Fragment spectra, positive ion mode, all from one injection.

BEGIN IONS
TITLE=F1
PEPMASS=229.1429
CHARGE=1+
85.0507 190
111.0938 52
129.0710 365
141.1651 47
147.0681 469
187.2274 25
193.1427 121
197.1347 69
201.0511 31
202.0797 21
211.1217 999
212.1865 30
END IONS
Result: Tentative composition C12H21O4+. A better scan would help confirm this. Much of the strong signal is not assigned to this ion. Elutes at 620 s.

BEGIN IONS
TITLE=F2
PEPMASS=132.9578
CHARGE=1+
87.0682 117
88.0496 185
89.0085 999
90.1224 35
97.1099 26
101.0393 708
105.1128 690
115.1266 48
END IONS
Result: Reads as inorganic or metal-containing ion. A better scan would help confirm this. Confidence 0.70. Elutes at 620 s.

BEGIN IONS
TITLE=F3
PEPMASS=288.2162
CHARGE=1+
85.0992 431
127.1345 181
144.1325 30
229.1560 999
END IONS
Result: Tentative composition C15H30NO4+. A better scan would help confirm this. Much of the strong signal is not assigned to this ion. Elutes at 620 s.

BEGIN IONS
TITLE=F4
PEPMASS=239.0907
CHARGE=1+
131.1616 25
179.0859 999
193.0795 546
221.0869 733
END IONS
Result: Tentative composition C12H15O5+. A better scan would help confirm this. Much of the strong signal is not assigned to this ion. Elutes at 620 s.

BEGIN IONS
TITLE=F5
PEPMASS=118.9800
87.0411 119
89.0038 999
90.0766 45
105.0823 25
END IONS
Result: Reads as inorganic or metal-containing ion. A better scan would help confirm this. Confidence 0.78. Elutes at 621 s.

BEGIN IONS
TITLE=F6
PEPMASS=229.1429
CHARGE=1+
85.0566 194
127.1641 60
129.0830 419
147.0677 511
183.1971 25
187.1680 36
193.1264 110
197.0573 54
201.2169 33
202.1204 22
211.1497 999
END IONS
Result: Ion formula C12H21O4+; adduct and structure open. A better scan would help confirm this. Much of the strong signal is not assigned to this ion. Elutes at 621 s.

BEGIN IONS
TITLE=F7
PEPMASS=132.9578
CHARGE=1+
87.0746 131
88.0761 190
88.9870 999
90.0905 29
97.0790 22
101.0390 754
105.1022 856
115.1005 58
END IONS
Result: Reads as inorganic or metal-containing ion. A better scan would help confirm this. Confidence 0.55. Elutes at 621 s.

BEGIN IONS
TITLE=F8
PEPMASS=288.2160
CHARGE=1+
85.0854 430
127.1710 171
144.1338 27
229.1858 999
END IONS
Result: Ion formula C15H30NO4+; adduct and structure open. A better scan would help confirm this. Much of the strong signal is not assigned to this ion. Elutes at 621 s.

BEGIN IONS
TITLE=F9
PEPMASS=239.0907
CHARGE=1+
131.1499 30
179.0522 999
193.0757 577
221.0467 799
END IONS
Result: Ion formula C12H15O5+; adduct and structure open. A better scan would help confirm this. Much of the strong signal is not assigned to this ion. Elutes at 622 s.

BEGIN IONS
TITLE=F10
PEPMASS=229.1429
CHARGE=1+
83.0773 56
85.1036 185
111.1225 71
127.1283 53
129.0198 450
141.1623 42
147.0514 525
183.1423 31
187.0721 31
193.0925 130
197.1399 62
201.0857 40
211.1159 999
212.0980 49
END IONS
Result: Tentative composition C12H21O4+. A better scan would help confirm this. Much of the strong signal is not assigned to this ion. Elutes at 622 s.

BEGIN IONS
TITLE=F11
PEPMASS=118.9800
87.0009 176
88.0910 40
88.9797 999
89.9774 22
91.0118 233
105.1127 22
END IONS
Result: Reads as inorganic or metal-containing ion. A better scan would help confirm this. Confidence 0.78. Elutes at 622 s.

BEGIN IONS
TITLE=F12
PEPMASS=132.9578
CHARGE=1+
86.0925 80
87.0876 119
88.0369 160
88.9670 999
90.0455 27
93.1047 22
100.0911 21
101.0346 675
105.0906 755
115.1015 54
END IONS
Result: Reads as inorganic or metal-containing ion. A better scan would help confirm this. Confidence 0.61. Elutes at 622 s.

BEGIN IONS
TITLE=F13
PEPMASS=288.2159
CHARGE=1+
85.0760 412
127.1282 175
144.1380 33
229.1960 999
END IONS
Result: Tentative composition C15H30NO4+. A better scan would help confirm this. Much of the strong signal is not assigned to this ion. Elutes at 622 s.

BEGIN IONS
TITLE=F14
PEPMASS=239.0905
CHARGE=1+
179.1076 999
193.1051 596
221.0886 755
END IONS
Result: Tentative composition C12H15O5+. A better scan would help confirm this. Much of the strong signal is not assigned to this ion. Elutes at 623 s.

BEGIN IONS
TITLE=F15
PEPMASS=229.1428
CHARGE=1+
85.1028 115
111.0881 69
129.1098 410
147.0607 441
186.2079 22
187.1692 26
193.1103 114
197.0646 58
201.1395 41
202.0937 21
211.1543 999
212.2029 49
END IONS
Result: Ion formula C12H21O4+; adduct and structure open. A better scan would help confirm this. Much of the strong signal is not assigned to this ion. Elutes at 623 s.

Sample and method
Sample origin: Homo sapiens
Instrument: LTQ Orbitrap Velos (Thermo Scientific)
Preparation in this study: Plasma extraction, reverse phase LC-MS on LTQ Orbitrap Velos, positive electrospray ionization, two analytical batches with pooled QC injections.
Material: maternal plasma
Dataset: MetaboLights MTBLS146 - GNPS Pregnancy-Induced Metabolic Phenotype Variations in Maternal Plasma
